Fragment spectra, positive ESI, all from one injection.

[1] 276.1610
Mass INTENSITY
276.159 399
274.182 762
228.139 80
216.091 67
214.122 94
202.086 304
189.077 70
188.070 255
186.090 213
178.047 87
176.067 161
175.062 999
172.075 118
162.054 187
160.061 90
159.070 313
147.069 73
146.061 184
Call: Ion formula probably C16H22NO3+. This scan alone may not settle the call. Estimated probability 0.77. Eluted at 4.0 min.
Possible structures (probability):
10% 2-heptyl-1,3-dihydroxyquinolin-4-one, CCCCCCCc1c(O)c(=O)c2ccccc2n1O as [M+H]+
8% 1-hydroxy-2-(7-hydroxyheptyl)quinolin-1-ium-4-ol, OCCCCCCCc1cc(O)c2ccccc2[n+]1O as [M+H]+
8% 3-hydroxy-2-(7-hydroxyheptyl)-1H-quinolin-4-one, OCCCCCCCc1nc2ccccc2c(O)c1O as [M+H]+ (in silico)
74% none of these
Peaks:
146.061 = C9H8NO+
162.054 = C9H8NO2+
172.075 = C11H10NO+
186.090 = C12H12NO+
188.070 = C11H10NO2+
202.086 = C12H12NO2+
214.122 = C14H16NO+
228.139 = C15H18NO+
276.159 = C16H22NO3+ precursor

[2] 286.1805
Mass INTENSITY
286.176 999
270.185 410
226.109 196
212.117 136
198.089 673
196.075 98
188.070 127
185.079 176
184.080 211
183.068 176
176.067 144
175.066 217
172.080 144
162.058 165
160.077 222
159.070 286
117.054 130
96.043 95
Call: C18H24NO2+; most likely C18H23NO2 as [M+H]+. No structure assigned. Eluted at 3.9 min.

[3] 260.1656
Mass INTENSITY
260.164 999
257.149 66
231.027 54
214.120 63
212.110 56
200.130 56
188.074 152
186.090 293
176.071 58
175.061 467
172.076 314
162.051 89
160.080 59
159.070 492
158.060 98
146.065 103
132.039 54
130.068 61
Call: Probably not a sample metabolite as such: calcium adduct ion, CaC15H26N+. Estimated probability 0.70. Eluted at 3.2 min.

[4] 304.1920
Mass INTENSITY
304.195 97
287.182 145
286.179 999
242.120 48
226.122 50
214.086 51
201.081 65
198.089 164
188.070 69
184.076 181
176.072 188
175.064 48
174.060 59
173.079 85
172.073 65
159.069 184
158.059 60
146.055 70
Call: Ion formula probably C18H26NO3+. Estimated probability 0.61. Eluted at 3.9 min.
Peaks:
158.059 = C10H8NO+
176.072 = C10H10NO2+
188.070 = C11H10NO2+
226.122 = C15H16NO+
242.120 = C15H16NO2+
286.179 = C18H24NO2+

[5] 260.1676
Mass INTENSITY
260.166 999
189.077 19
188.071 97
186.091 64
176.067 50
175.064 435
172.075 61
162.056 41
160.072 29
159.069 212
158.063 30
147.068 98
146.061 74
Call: Probably not a sample metabolite as such: calcium adduct ion, CaC15H26N+. Estimated probability 0.70. Eluted at 4.0 min.

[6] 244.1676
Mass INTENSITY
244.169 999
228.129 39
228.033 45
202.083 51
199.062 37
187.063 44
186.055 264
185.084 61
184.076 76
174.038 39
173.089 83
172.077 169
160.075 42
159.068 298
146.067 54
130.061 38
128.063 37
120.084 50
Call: Tentatively HHQ, CCCCCCCc1cc(=O)c2ccccc2[nH]1 or a related isomer (C16H21NO, [M+H]+). Eluted at 4.0 min.

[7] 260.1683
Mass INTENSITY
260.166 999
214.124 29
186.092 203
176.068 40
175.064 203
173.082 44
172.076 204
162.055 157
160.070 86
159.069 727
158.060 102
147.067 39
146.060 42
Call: Probably not a sample metabolite as such: calcium adduct ion, CaC15H26N+. Estimated probability 0.70. Eluted at 4.0 min.

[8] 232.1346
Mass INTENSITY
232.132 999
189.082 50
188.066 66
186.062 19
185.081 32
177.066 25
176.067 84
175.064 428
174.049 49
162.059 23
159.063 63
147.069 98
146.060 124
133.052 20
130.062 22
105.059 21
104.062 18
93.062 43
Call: C14H18NO2+; most likely C14H17NO2 as [M+H]+. No structure assigned. Likely class: Quinolines and derivatives. This scan alone may not settle the call. Estimated probability 0.82. Eluted at 3.5 min.
Possible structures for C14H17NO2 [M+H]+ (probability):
14% 3-hydroxy-2-pentyl-1H-quinolin-4-one, CCCCCc1nc2ccccc2c(O)c1O (in silico)
86% none of these
Peaks:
146.060 = C9H8NO+
232.132 = C14H18NO2+ precursor

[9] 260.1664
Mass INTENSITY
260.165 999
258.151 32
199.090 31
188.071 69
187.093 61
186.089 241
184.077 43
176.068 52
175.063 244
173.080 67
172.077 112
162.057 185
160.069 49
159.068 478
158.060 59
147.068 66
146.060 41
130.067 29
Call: Probably not a sample metabolite as such: calcium adduct ion, CaC15H26N+. Estimated probability 0.70. Eluted at 3.6 min.

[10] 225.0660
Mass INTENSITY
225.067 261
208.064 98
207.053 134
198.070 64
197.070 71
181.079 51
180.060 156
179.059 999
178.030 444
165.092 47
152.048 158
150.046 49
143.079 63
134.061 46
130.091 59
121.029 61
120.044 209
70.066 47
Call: Ion formula probably C13H9N2O2+. This scan alone may not settle the call. Estimated probability 0.57. Eluted at 3.2 min.
Possible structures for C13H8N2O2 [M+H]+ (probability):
31% phenazine-1-carboxylic acid, O=C(O)c1cccc2nc3ccccc3nc12
69% none of these
Peaks:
120.044 = C7H6NO+
121.029 = C7H5O2+
152.048 = C11H6N+
179.059 = C12H7N2+
197.070 = C12H9N2O+
207.053 = C13H7N2O+
225.067 = C13H9N2O2+ precursor

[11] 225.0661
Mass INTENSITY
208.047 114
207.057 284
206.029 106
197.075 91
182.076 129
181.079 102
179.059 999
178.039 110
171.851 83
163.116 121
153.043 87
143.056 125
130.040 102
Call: Likely phenazine-1-carboxylic acid, O=C(O)c1cccc2nc3ccccc3nc12 (C13H8N2O2, [M+H]+). Likely class: Diazanaphthalenes. Estimated probability 0.71. Eluted at 3.6 min.
Possible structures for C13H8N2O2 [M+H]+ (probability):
71% phenazine-1-carboxylic acid, O=C(O)c1cccc2nc3ccccc3nc12
29% none of these
Peaks:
179.059 = C12H7N2+
207.057 = C13H7N2O+

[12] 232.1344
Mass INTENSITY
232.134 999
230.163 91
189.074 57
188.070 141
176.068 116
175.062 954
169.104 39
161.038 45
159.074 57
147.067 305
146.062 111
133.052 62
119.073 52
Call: Probably not a sample metabolite as such: calcium adduct ion, CaC13H22N+. Estimated probability 0.72. Eluted at 3.5 min.

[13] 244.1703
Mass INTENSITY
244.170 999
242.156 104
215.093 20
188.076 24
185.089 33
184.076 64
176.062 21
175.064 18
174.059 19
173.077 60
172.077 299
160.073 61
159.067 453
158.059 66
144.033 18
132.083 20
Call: C16H22NO+; most likely C16H21NO as [M+H]+. No structure assigned. This scan alone may not settle the call. Estimated probability 0.74. Eluted at 3.7 min.
Peaks:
158.059 = C10H8NO+
172.077 = C11H10NO+
244.170 = C16H22NO+ precursor

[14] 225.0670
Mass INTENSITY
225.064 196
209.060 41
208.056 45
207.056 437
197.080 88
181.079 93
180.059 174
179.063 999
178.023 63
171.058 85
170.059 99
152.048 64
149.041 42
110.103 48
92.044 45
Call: phenazine-1-carboxylic acid, O=C(O)c1cccc2nc3ccccc3nc12; C13H8N2O2, [M+H]+. No standard was run. Eluted at 3.2 min.

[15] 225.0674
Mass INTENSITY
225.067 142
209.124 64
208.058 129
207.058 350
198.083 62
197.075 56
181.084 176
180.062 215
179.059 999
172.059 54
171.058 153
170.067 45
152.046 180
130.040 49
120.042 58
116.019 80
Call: phenazine-1-carboxylic acid, O=C(O)c1cccc2nc3ccccc3nc12; C13H8N2O2, [M+H]+. No standard was run. Eluted at 3.2 min.

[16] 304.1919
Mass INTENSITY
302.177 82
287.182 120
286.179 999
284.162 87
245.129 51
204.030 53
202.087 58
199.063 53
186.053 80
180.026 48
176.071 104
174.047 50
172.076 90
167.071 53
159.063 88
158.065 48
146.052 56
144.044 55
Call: Ion formula probably C18H26NO3+. Estimated probability 0.61. Eluted at 3.8 min.
Peaks:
144.044 = C9H6NO+
167.071 = C9H11O3+
172.076 = C11H10NO+
176.071 = C10H10NO2+
202.087 = C12H12NO2+
286.179 = C18H24NO2+

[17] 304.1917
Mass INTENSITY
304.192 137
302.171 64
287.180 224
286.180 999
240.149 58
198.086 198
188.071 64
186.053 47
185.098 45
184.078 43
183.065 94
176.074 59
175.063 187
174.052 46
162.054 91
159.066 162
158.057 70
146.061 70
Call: Ion formula probably C18H26NO3+. Estimated probability 0.61. Eluted at 3.9 min.
Peaks:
146.061 = C9H8NO+
162.054 = C9H8NO2+
185.098 = C13H13O+
188.071 = C11H10NO2+
286.180 = C18H24NO2+
304.192 = C18H26NO3+ precursor

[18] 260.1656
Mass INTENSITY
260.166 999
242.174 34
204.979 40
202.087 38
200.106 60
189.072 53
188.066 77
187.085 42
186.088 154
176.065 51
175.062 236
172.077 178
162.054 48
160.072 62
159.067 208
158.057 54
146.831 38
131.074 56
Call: Probably not a sample metabolite as such: calcium adduct ion, CaC15H26N+. Estimated probability 0.70. Eluted at 3.3 min.

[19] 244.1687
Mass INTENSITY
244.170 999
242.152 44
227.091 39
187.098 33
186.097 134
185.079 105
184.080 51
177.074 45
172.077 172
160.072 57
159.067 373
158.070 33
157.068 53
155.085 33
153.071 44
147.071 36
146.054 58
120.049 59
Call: C16H22NO+; most likely C16H21NO as [M+H]+. No structure assigned. Eluted at 3.5 min.

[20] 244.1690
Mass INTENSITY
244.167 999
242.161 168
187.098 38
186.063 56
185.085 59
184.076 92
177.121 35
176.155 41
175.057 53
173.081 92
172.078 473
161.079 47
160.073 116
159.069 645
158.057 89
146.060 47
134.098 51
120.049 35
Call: HHQ, CCCCCCCc1cc(=O)c2ccccc2[nH]1; C16H21NO, [M+H]+. No standard was run. Eluted at 3.6 min.

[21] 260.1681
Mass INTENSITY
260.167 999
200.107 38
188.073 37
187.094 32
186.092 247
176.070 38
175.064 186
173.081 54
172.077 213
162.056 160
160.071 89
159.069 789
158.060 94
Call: Probably not a sample metabolite as such: calcium adduct ion, CaC15H26N+. Estimated probability 0.70. Eluted at 3.9 min.

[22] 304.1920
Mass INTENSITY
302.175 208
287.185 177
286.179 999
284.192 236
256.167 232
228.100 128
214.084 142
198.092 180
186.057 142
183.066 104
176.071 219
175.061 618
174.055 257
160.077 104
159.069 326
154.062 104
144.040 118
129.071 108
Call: Ion formula probably C18H26NO3+. Estimated probability 0.74. Eluted at 4.0 min.
Peaks:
129.071 = C10H9+
160.077 = C10H10NO+
174.055 = C10H8NO2+
176.071 = C10H10NO2+
256.167 = C17H22NO+
286.179 = C18H24NO2+

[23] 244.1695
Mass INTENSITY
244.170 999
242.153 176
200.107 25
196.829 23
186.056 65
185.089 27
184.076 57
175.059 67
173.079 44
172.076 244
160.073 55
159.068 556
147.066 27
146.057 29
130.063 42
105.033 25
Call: Likely HHQ, CCCCCCCc1cc(=O)c2ccccc2[nH]1 (C16H21NO, [M+H]+). Estimated probability 0.84. Eluted at 3.7 min.
Possible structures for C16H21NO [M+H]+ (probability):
84% HHQ, CCCCCCCc1cc(=O)c2ccccc2[nH]1
16% none of these
Peaks:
105.033 = C7H5O+
172.076 = C11H10NO+ (*CCc1cc(=O)c2ccccc2[nH]1)
200.107 = C13H14NO+
244.170 = C16H22NO+ precursor

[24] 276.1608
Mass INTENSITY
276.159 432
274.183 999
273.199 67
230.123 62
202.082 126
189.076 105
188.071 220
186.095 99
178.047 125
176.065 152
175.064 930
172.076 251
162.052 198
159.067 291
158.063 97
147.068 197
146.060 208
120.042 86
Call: Ion formula probably C16H22NO3+. This scan alone may not settle the call. Estimated probability 0.80. Eluted at 4.0 min.
Peaks:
146.060 = C9H8NO+
172.076 = C11H10NO+
188.071 = C11H10NO2+
276.159 = C16H22NO3+ precursor

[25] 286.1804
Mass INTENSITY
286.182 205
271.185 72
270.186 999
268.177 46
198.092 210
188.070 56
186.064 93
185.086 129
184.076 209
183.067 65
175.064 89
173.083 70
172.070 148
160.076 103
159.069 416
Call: C18H24NO2+; most likely C18H23NO2 as [M+H]+. No structure assigned. Eluted at 3.8 min.

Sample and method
Sample origin: Pseudomonas aeruginosa
MS platform: microTOF LC
Preparation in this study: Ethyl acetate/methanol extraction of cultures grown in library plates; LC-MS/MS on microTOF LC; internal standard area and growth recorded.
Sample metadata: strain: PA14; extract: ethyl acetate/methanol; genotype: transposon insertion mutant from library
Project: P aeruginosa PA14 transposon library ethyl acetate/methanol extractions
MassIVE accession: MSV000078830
